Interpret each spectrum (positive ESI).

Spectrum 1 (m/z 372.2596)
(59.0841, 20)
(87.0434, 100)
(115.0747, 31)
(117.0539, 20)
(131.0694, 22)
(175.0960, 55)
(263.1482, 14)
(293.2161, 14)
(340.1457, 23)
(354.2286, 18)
C16H38NO8+; most likely C16H34O8 as [M+NH4]+. No structure assigned. This scan alone may not settle the call. RT 3.6 min.
Assigned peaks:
  175.0960 C8H15O4+ loss of C8H23NO4
  131.0694 C6H11O3+
  117.0539 C5H9O3+
  115.0747 C6H11O2+
  87.0434 C4H7O2+

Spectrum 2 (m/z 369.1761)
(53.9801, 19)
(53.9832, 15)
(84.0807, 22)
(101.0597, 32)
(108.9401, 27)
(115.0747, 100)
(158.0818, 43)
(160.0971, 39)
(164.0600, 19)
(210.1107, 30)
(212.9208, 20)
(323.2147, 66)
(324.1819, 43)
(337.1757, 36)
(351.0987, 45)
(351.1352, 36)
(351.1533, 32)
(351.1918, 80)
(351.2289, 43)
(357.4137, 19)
Low-mass fragments fit 115.0747 C6H11O2+, 101.0597 C5H9O2+, 84.0807 C5H10N+. Possible markers: 84.0807 (lysine or pipecolate immonium). No confident formula. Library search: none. RT 3.7 min.

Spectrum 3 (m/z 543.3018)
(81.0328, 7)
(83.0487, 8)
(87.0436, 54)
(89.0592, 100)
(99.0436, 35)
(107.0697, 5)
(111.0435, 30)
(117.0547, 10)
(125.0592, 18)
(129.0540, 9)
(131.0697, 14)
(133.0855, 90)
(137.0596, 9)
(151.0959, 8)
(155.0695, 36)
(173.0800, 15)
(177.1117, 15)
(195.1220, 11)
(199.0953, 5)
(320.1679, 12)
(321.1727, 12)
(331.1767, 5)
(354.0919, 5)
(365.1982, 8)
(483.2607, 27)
C24H47O13+; most likely C24H46O13 as [M+H]+. No structure assigned. RT 3.8 min.
Possible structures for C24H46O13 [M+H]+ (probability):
  OCCOCCOCCOCCOCCOC1COC2C(OCCOCCOCCOCCO)COC12 (in silico) (0.09)
  O=C(O)CCCCC(=O)OCCOCCOCCOCCOCCOCCOCCOCCOCCO (0.04)
  none of these (0.87)
Assigned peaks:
  199.0953 C10H15O4+
  195.1220 C8H19O5+
  177.1117 C8H17O4+
  173.0800 C8H13O4+
  155.0695 C8H11O3+
  151.0959 C6H15O4+
  137.0596 C8H9O2+
  133.0855 C6H13O3+
  131.0697 C6H11O3+
  129.0540 C6H9O3+
  125.0592 C7H9O2+
  117.0547 C5H9O3+
  111.0435 C6H7O2+
  107.0697 C4H11O3+
  99.0436 C5H7O2+
  89.0592 C4H9O2+
  87.0436 C4H7O2+
  83.0487 C5H7O+
  81.0328 C5H5O+

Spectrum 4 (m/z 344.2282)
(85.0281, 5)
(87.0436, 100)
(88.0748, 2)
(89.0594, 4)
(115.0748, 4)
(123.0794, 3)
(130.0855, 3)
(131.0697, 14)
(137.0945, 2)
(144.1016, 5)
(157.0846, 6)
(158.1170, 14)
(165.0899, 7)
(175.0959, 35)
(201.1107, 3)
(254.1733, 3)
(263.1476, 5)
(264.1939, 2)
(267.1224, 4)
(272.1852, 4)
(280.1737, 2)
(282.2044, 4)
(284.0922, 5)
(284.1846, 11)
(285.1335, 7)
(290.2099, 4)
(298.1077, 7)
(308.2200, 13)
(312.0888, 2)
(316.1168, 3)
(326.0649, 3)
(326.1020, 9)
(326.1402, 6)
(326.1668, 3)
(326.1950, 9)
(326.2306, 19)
Low-mass fragments fit 131.0697 C6H11O3+, 87.0436 C4H7O2+. No confident formula. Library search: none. RT 3.6 min.

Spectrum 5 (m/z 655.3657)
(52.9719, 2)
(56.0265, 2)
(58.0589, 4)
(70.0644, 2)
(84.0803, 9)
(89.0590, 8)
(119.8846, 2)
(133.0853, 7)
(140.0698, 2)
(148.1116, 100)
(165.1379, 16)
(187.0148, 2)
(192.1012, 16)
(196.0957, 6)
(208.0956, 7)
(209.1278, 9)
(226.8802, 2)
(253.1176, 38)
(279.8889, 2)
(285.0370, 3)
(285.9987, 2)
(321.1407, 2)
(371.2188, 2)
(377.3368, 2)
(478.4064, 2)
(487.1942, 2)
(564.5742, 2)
Low-mass fragments fit 165.1379 C10H17N2+, 148.1116 C10H14N+, 133.0853 C6H13O3+, 89.0590 C4H9O2+, 84.0803 C5H10N+. Candidate ion formulas, none certain: C29H55N2O14+ (80% of fragment height). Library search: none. RT 3.3 min.

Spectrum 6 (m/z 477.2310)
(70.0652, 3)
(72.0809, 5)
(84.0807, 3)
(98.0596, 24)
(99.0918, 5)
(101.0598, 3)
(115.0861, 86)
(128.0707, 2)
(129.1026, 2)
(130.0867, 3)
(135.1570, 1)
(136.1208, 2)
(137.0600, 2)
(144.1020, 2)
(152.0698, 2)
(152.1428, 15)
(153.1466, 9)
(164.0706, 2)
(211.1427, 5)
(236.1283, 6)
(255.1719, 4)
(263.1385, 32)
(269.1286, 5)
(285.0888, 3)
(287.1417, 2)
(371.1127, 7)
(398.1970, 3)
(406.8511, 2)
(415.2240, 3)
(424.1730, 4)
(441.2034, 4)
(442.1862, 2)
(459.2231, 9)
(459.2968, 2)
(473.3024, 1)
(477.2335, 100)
Low-mass fragments fit 152.1428 C10H18N+, 115.0861 C5H11N2O+, 99.0918 C5H11N2+, 98.0596 C5H8NO+, 72.0809 C4H10N+. No confident formula. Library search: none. RT 3.4 min.

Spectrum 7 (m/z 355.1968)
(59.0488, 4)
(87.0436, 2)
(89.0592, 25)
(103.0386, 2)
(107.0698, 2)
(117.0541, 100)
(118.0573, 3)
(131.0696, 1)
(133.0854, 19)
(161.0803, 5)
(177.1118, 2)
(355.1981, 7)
Tentatively COC(=O)COCCOCCOCCOCCOCCOCCO (C15H30O9, [M+H]+). Likely class: Carboxylic acids and derivatives. RT 3.7 min.
Possible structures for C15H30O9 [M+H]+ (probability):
  COC(=O)COCCOCCOCCOCCOCCOCCO (0.62)
  none of these (0.38)
Assigned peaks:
  355.1981 C15H31O9+ precursor
  161.0803 C7H13O4+ loss of C8H18O5
  133.0854 C6H13O3+
  117.0541 C5H9O3+
  89.0592 C4H9O2+
  59.0488 C3H7O+

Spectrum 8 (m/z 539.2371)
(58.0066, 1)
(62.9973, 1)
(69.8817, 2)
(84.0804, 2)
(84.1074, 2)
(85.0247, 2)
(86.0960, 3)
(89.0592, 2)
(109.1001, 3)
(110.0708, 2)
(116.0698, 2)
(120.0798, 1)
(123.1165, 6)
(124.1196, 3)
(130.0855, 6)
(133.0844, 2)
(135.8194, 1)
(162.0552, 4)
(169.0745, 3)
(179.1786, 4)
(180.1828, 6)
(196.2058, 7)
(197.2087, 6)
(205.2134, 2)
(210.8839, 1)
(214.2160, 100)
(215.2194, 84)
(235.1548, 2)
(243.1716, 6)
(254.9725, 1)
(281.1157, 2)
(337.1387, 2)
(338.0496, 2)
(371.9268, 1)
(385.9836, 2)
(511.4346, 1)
Low-mass fragments fit 130.0855 C6H12NO2+, 123.1165 C9H15+. No confident formula. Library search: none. RT 3.3 min.

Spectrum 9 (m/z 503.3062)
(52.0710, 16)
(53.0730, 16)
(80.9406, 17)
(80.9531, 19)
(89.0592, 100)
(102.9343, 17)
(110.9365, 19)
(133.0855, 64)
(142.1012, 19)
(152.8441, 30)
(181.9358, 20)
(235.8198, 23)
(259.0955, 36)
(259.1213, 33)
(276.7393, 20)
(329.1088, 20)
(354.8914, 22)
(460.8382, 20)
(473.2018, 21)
Likely undecaethylene glycol, OCCOCCOCCOCCOCCOCCOCCOCCOCCOCCOCCO (C22H46O12, [M+H]+). RT 3.5 min.

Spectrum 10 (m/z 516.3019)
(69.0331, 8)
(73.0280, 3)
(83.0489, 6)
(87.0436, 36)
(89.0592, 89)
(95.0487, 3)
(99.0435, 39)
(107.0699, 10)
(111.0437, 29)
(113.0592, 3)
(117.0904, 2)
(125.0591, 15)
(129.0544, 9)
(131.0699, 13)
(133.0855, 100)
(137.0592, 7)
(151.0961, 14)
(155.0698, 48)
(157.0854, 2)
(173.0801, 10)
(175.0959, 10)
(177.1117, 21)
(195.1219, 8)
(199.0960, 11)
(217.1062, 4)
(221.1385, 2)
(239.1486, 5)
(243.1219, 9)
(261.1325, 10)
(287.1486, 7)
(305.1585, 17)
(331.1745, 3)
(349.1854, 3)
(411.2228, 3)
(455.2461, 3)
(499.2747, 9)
Best ion formula, uncertain: C22H46NO12+. RT 3.6 min.
Possible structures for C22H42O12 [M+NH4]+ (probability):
  OCCOCCOCCOCCOC1COC2C(OCCOCCOCCOCCO)COC12 (0.28)
  O=C(CCCCC(=O)OCCOCCOCCOCCO)OCCOCCOCCOCCO (0.06)
  OCCOCCOCCOCCOCCOC1COC2C(OCCOCCOCCO)COC12 (in silico) (0.03)
  none of these (0.63)
Assigned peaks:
  499.2747 C22H43O12+ loss of NH3
  261.1325 C12H21O6+
  243.1219 C12H19O5+
  239.1486 C10H23O6+
  199.0960 C10H15O4+
  195.1219 C8H19O5+
  177.1117 C8H17O4+
  175.0959 C8H15O4+
  173.0801 C8H13O4+
  155.0698 C8H11O3+
  151.0961 C6H15O4+
  137.0592 C8H9O2+
  133.0855 C6H13O3+
  131.0699 C6H11O3+
  129.0544 C6H9O3+
  125.0591 C7H9O2+
  111.0437 C6H7O2+
  107.0699 C4H11O3+
  99.0435 C5H7O2+
  89.0592 C4H9O2+
  87.0436 C4H7O2+
  83.0489 C5H7O+
  69.0331 C4H5O+

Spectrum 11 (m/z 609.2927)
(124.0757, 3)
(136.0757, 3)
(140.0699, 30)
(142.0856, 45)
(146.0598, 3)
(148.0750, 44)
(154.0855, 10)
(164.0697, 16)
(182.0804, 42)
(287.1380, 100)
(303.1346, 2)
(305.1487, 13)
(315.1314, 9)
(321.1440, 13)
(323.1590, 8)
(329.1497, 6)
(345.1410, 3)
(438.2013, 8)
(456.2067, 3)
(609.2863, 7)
Low-mass fragments fit 154.0855 C8H12NO2+, 142.0856 C7H12NO2+, 140.0699 C7H10NO2+. No confident formula. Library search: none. RT 3.5 min.

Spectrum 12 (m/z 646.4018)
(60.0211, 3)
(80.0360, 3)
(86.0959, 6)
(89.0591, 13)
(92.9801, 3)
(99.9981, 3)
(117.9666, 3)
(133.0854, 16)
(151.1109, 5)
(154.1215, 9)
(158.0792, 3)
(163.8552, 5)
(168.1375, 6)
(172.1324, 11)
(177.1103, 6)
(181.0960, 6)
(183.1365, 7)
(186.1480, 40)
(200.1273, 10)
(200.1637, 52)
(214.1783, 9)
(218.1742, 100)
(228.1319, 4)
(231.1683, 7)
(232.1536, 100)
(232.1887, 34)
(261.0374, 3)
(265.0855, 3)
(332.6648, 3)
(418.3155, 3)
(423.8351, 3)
Best ion formula, uncertain: C29H60NO14+. This spectrum alone may not be enough to confirm it. RT 3.5 min.
Assigned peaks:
  232.1536 C11H22NO4+
  218.1742 C11H24NO3+
  200.1637 C11H22NO2+
  200.1273 C10H18NO3+
  186.1480 C10H20NO2+
  183.1365 C11H19O2+
  172.1324 C9H18NO2+
  168.1375 C10H18NO+
  154.1215 C9H16NO+
  151.1109 C10H15O+
  133.0854 C6H13O3+
  89.0591 C4H9O2+

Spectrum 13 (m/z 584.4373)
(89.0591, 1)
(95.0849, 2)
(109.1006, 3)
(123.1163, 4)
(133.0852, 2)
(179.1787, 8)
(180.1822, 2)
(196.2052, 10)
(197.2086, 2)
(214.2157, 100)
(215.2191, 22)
Candidate ion formulas, none certain: C29H62NO10+ (76% of fragment height). Top candidate: [M+NH4]+ of C29H58O10. Assuming C29H62NO10+: assigned ions: 214.2157 C13H28NO+, 196.2052 C13H26N+, 179.1787 C13H23+, 123.1163 C9H15+. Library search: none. RT 3.2 min.

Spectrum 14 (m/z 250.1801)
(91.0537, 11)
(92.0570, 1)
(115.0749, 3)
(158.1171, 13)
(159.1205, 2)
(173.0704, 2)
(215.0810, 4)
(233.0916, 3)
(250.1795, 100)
C15H24NO2+; most likely C15H24NO2 as [M]+. No structure assigned. RT 3.2 min.
Possible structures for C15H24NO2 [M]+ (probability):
  COC(=O)CCCC[N+](C)(C)Cc1ccccc1 (in silico) (0.08)
  C[N+](C)(CCCCCC(=O)O)Cc1ccccc1 (in silico) (0.03)
  benzyl-dimethyl-(3-propanoyloxypropyl)azanium, CCC(=O)OCCC[N+](C)(C)Cc1ccccc1 (0.03)
  none of these (0.86)
Assigned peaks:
  250.1795 C15H24NO2+ precursor
  158.1171 C8H16NO2+ loss of C7H8
  115.0749 C6H11O2+ loss of C9H13N
  91.0537 C7H7+ loss of C8H17NO2

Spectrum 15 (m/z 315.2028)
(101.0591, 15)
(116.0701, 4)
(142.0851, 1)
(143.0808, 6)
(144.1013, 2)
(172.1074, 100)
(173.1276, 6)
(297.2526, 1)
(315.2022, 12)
Candidate ion formulas, none certain: C14H27N4O4+ (91% of fragment height). Top candidate: [M+H]+ of C14H26N4O4. Assuming C14H27N4O4+: peaks explained: 173.1276 C8H17N2O2+, 172.1074 C7H14N3O2+, 143.0808 C6H11N2O2+, 116.0701 C5H10NO2+, 101.0591 C5H9O2+. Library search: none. RT 3.5 min.

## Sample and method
Source given for the study: environmental samples
MS platform: LTQ Orbitrap Elite
Site: Tijuana River
Method: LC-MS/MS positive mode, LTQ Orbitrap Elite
Setting: river water (Tijuana River)
Material: seawater or river water
Latitude and longitude as deposited: 32.55 N, 117.08 W
Extract: PPL solid-phase extraction
Title: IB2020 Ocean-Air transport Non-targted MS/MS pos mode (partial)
